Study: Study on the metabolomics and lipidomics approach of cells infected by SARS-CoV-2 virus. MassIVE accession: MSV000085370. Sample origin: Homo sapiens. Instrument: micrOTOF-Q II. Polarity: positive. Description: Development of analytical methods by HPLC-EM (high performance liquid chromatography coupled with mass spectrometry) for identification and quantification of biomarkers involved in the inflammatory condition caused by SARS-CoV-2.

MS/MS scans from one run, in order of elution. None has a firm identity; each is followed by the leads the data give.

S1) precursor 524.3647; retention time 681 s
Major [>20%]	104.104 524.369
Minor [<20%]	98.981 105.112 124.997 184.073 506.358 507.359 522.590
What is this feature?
The ion is C26H55NO7P+.

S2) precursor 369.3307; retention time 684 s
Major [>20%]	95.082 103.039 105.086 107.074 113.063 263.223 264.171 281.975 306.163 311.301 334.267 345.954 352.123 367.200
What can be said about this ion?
Fragments with one fitting formula: 103.039 C4H7O3+.

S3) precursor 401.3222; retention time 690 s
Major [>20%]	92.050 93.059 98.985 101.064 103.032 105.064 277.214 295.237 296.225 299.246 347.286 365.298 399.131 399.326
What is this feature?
Fragments with one fitting formula: 105.064 C3H9N2O2+, 92.050 C6H6N+.
